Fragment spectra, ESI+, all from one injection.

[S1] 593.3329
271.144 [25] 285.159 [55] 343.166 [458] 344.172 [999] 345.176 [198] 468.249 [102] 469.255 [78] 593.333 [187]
C33H45N4O6+; most likely C33H44N4O6 as [M+H]+. No structure assigned. Class: Tetrapyrroles and derivatives. (p = 0.74). Observed at 3.2 min.
Assigned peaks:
593.333 C33H45N4O6+ (precursor)
469.255 C28H37O6+
468.249 C26H34N3O5+
344.172 C19H24N2O4+•
343.166 C19H23N2O4+
285.159 C17H21N2O2+
Structure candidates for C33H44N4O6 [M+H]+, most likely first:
CCC1=C(C)C(Cc2[nH]c(C=C3N=C(CC4NC(=O)C(C)C4CC)C(C)=C3CCC(=O)O)c(CCC(=O)O)c2C)NC1=O (in silico) 0.16
none of these 0.84

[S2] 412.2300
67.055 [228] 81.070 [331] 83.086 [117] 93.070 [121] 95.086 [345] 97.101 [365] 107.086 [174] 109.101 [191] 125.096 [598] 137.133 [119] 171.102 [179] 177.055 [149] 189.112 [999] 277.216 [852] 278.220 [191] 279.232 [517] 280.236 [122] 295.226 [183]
By mass alone: 137.133 C10H17+, 109.101 C8H13+, 107.086 C8H11+, 97.101 C7H13+, 95.086 C7H11+, 93.070 C7H9+, 83.086 C6H11+, 81.070 C6H9+, 67.055 C5H7+. Ranked ion formulas (unconfirmed): C21H34NO7+ (score 0.09, explains 92%). Observed at 3.2 min.

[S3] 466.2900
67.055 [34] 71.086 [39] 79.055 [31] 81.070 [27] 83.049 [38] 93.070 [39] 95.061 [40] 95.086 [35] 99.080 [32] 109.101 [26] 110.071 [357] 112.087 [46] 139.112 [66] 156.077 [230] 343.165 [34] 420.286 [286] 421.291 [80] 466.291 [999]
Ion formula probably C24H40N3O6+. (p = 0.64). Observed at 3.2 min.
Assigned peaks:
466.291 C24H40N3O6+ (precursor)
420.286 C23H38N3O4+ loss of CH2O2
156.077 C6H10N3O2+
139.112 C9H15O+
112.087 C5H10N3+
110.071 C5H8N3+
109.101 C8H13+
99.080 C6H11O+
95.086 C7H11+
95.061 C5H7N2+
93.070 C7H9+
83.049 C5H7O+
81.070 C6H9+
79.055 C6H7+
71.086 C5H11+
67.055 C5H7+

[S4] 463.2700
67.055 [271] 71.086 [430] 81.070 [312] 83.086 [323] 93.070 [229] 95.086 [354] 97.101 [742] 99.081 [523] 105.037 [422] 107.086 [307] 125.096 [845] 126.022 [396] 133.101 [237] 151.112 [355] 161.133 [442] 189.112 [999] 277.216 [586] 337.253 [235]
By mass alone: 161.133 C12H17+, 133.101 C10H13+, 107.086 C8H11+, 97.101 C7H13+, 95.086 C7H11+, 93.070 C7H9+, 83.086 C6H11+, 81.070 C6H9+, 71.086 C5H11+, 67.055 C5H7+. Observed at 3.3 min.

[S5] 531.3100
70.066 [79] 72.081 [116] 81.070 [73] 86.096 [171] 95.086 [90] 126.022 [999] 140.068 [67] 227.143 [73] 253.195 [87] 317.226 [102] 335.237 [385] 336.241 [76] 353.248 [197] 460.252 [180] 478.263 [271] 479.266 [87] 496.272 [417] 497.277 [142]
Ion formula probably C26H47N2O7S+. Class: Steroids and steroid derivatives. (p = 0.67). Observed at 3.3 min.
Assigned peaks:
496.272 C26H42NO6S+ loss of H2O + NH3
478.263 C26H40NO5S+ loss of 2 H2O + NH3
460.252 C26H38NO4S+ loss of H9NO3
253.195 C19H25+
227.143 C16H19O+
126.022 C2H8NO3S+
95.086 C7H11+
86.096 C5H12N+
81.070 C6H9+
72.081 C4H10N+
70.066 C4H8N+
Structure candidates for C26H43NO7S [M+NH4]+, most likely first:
CC(CCC(=O)NCCS(=O)(=O)O)C1CCC2C3C(=O)C(O)C4CC(O)CCC4(C)C3CCC12C (in silico) 0.14
none of these 0.86

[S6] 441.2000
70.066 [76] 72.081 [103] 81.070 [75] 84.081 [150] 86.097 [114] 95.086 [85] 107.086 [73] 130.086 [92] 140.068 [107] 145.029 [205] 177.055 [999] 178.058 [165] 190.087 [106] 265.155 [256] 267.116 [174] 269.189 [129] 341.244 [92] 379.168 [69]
[M+H]+ of C24H28N2O6; probably Diferuloyl putrescine, COc1cc(C=CC(=O)NCCCCNC(=O)C=Cc2ccc(O)c(OC)c2)ccc1O or a near isomer. (p = 0.74). Observed at 3.3 min.
Assigned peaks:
379.168 C22H23N2O4+ loss of C2H6O2
269.189 C19H25O+
267.116 C21H15+
265.155 C14H21N2O3+
190.087 C11H12NO2+
177.055 C10H9O3+
145.029 C9H5O2+
130.086 C6H12NO2+
107.086 C8H11+
95.086 C7H11+
86.097 C5H12N+
84.081 C5H10N+
81.070 C6H9+
72.081 C4H10N+
70.066 C4H8N+
Structure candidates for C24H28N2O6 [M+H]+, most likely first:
Diferuloyl putrescine, COc1cc(C=CC(=O)NCCCCNC(=O)C=Cc2ccc(O)c(OC)c2)ccc1O 0.44
COc1ccc(C=CC(=O)NCCCCNC(=O)C=Cc2ccc(OC)c(O)c2)cc1O 0.07
COc1cc(C=CC(=O)N(CCCCN)C(=O)C=Cc2ccc(O)c(OC)c2)ccc1O 0.05
none of these 0.44

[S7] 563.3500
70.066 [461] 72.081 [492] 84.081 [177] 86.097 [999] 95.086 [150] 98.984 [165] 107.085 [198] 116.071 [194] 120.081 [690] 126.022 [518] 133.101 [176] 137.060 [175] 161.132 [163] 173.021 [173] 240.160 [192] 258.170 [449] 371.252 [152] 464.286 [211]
By mass alone: 161.132 C12H17+, 133.101 C10H13+, 120.081 C8H10N+, 116.071 C5H10NO2+, 107.085 C8H11+, 95.086 C7H11+, 86.097 C5H12N+, 84.081 C5H10N+, 72.081 C4H10N+, 70.066 C4H8N+. Observed at 3.3 min.

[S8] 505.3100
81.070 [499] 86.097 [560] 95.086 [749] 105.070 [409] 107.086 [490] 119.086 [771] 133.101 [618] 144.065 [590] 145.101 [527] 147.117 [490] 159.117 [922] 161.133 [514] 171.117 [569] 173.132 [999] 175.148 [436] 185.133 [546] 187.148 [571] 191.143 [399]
By mass alone: 173.132 C13H17+, 171.117 C13H15+, 161.133 C12H17+, 159.117 C12H15+, 147.117 C11H15+, 145.101 C11H13+, 144.065 C6H10NO3+, 133.101 C10H13+, 119.086 C9H11+, 107.086 C8H11+, 105.070 C8H9+, 95.086 C7H11+, 86.097 C5H12N+, 81.070 C6H9+. Ranked ion formulas (unconfirmed): C28H45N2O4S+ (score 0.15, explains 100%). Observed at 3.3 min.

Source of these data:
Organism or sample type: Mus musculus
Acquired on: Q Exactive
Preparation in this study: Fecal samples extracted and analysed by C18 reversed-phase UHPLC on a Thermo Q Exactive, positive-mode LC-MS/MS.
Material: feces
Time: day 2 of sleep disruption
Method: C18 RP UHPLC, Q Exactive, positive mode
Treatment: control (no sleep disruption)
Latitude and longitude as deposited: 42.06 N, 87.67 W
Strain: C57BL/6N
Medium: regular chow diet
Title: ONR MouseStudy
Tags: Sleep Disruption
